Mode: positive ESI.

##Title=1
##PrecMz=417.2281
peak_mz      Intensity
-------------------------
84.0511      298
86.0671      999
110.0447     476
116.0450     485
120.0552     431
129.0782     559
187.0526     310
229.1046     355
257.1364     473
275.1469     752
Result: Fragments with one fitting formula: 120.0552 C6H6N3+. No confident formula. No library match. Elutes at 130 s.

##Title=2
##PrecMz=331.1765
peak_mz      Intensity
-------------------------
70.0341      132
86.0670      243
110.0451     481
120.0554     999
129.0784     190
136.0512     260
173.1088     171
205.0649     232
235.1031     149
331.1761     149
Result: Fragments with one fitting formula: 120.0554 C6H6N3+. No confident formula. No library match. Elutes at 134 s.

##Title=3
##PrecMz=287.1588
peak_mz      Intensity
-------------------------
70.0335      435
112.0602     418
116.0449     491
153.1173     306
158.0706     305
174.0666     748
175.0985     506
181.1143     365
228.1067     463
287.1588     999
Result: No confident formula. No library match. Elutes at 150 s.

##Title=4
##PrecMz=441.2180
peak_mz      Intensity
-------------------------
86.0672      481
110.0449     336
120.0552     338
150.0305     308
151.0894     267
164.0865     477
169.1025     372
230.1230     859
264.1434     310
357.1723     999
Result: Fragments with one fitting formula: 120.0552 C6H6N3+. No confident formula. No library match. Elutes at 165 s.

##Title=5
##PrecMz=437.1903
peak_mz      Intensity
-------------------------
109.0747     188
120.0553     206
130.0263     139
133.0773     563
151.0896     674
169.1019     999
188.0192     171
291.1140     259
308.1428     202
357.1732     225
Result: Fragments with one fitting formula: 169.1019 C13H13+, 120.0553 C6H6N3+. No confident formula. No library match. Elutes at 166 s.

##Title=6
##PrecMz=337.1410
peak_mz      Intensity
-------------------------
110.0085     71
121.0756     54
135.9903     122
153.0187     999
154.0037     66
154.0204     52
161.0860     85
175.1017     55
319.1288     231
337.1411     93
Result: Mass differences fit H2O to 319.1288. Fragments with one fitting formula: 121.0756 C7H9N2+. No confident formula. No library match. Elutes at 169 s.

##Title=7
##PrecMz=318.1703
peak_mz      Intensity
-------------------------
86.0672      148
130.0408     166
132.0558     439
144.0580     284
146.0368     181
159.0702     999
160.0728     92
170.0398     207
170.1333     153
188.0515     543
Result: Tentative composition C18H24NO4+. This scan alone may not settle the call. Some main peaks are unassigned, so the spectrum may be mixed. Elutes at 170 s.

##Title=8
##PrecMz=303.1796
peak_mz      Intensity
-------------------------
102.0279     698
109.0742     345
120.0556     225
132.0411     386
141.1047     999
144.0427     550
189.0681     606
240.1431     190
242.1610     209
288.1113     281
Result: Fragments with one fitting formula: 120.0556 C6H6N3+. No confident formula. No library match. Elutes at 171 s.

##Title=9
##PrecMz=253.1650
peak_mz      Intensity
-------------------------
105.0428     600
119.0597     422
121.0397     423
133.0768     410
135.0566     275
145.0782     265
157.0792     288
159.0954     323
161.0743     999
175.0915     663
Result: Fragments with one fitting formula: 119.0597 C7H7N2+. No confident formula. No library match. Elutes at 173 s.

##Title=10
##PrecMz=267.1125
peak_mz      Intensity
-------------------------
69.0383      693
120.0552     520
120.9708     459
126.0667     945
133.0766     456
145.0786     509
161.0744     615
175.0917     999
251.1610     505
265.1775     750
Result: Fragments with one fitting formula: 120.0552 C6H6N3+. No confident formula. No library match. Elutes at 177 s.

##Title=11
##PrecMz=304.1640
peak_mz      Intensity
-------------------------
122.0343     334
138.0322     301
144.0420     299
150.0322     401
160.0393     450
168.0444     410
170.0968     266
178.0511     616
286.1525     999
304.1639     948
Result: Mass differences fit H2O to 286.1525. Fragments with one fitting formula: 170.0968 C12H12N+, 122.0343 C5H4N3O+. Formula candidates: C14H23N3NaO3+ 0.09. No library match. Elutes at 179 s.

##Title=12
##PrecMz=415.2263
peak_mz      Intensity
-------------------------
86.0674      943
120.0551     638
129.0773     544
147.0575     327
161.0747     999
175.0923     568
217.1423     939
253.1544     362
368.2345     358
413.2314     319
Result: Fragments with one fitting formula: 120.0551 C6H6N3+. No confident formula. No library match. Elutes at 181 s.

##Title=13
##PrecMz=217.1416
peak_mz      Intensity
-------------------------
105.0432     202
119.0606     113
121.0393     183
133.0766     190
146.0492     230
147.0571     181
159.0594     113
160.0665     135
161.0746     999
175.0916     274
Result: No confident formula. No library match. Elutes at 183 s.

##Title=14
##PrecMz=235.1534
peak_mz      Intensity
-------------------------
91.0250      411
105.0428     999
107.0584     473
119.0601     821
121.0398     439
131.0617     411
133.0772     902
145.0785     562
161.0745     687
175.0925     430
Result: Fragments with one fitting formula: 119.0601 C7H7N2+. No confident formula. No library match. Elutes at 190 s.

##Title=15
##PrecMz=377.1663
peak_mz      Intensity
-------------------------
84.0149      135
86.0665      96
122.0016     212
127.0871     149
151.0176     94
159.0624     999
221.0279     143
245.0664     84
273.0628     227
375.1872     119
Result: Fragments with one fitting formula: 127.0871 C6H11N2O+. No confident formula. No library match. Elutes at 191 s.

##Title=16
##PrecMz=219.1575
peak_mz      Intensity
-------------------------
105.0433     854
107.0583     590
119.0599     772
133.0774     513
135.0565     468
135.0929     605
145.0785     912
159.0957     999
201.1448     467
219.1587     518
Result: No confident formula. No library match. Elutes at 194 s.

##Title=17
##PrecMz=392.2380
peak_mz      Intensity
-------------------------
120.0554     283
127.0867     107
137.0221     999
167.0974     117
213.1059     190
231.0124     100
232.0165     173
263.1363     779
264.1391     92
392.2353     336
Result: Fragments with one fitting formula: 127.0867 C6H11N2O+, 120.0554 C6H6N3+. No confident formula. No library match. Elutes at 195 s.

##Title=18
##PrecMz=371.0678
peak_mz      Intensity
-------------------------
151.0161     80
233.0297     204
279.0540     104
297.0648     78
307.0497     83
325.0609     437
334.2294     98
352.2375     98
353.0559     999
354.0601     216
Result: Mass differences fit H2O to 353.0559, CH2O2 to 325.0609. Formula candidates: C11H20N2O8PS+ 0.12. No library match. Elutes at 201 s.

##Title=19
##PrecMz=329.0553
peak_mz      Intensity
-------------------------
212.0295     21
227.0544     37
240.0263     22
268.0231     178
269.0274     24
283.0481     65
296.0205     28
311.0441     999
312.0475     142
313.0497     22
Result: Mass differences fit H2O to 311.0441. Formula candidates: C12H14N2O7P+ 0.22. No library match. Elutes at 205 s.

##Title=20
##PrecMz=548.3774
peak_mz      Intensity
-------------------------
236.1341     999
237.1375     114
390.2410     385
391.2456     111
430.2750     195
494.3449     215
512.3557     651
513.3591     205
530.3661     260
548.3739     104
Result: Mass differences fit H2O to 530.3661, 2 H2O to 512.3557, 3 H2O to 494.3449. No confident formula. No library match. Elutes at 210 s.

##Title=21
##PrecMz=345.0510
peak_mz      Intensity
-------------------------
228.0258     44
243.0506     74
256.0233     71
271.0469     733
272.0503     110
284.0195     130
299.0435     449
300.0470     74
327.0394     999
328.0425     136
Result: Mass differences fit H2O to 327.0394, CH2O2 to 299.0435. Formula candidates: C11H13N4O7S+ 0.56; C13H14ClN2O7+ 0.09. Top candidate: [M+H]+ of C11H12N4O7S. Assuming C11H13N4O7S+: fragments: 327.0394 C11H11N4O6S+, 299.0435 C10H11N4O5S+, 256.0233 C5H10N3O7S+, 228.0258 C7H6N3O6+. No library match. Elutes at 211 s.

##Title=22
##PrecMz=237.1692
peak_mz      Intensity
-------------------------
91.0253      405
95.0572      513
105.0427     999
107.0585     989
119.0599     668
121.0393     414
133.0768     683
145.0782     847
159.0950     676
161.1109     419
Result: Fragments with one fitting formula: 119.0599 C7H7N2+. No confident formula. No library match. Elutes at 215 s.

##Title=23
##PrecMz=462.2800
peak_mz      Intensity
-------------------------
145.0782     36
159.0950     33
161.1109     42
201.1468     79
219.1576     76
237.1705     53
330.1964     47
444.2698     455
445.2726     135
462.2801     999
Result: Mass differences fit H2O to 444.2698. Formula candidates: C25H40N3O3S+ 0.14. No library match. Elutes at 215 s.

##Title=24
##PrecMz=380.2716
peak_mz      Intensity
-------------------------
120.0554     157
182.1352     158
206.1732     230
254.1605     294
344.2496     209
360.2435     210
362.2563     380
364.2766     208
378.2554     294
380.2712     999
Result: Mass differences fit 2 H2O to 344.2496. Fragments with one fitting formula: 120.0554 C6H6N3+. No confident formula. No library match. Elutes at 215 s.

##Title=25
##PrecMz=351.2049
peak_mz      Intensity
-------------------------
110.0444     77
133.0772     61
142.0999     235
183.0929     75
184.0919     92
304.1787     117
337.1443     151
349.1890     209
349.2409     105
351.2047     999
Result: No confident formula. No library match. Elutes at 221 s.

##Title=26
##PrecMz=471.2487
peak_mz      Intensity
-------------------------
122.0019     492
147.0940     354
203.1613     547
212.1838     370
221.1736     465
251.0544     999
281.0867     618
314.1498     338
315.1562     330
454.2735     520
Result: No confident formula. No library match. Elutes at 223 s.

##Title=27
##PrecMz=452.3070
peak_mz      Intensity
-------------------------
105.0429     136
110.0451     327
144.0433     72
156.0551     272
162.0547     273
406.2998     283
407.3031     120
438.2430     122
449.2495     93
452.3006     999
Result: Mass differences fit CH2O2 to 406.2998. Fragments with one fitting formula: 156.0551 C9H6N3+. No confident formula. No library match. Elutes at 223 s.

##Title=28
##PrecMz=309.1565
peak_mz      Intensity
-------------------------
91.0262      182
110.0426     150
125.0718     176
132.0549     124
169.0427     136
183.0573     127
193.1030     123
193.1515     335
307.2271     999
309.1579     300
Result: Fragments with one fitting formula: 132.0549 C7H6N3+, 125.0718 C6H9N2O+. No confident formula. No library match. Elutes at 223 s.

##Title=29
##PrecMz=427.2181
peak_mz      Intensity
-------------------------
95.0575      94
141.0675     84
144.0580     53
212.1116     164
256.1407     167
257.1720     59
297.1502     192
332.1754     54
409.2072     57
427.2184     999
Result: Mass differences fit H2O to 409.2072. No confident formula. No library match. Elutes at 224 s.

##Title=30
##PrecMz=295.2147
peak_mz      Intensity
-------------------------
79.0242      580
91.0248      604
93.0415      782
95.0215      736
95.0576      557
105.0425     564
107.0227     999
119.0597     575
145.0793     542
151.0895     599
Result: Fragments with one fitting formula: 119.0597 C7H7N2+. No confident formula. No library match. Elutes at 228 s.

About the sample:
Organism: Cortinarius californicus
Mass spectrometer: impact HD
Run details: extract: methanol; setting: wild collected, mushroom festival, rural; material: mushroom fruiting body tissue
Project: Mount Pisgah Mushrooms 2019 Samples
MassIVE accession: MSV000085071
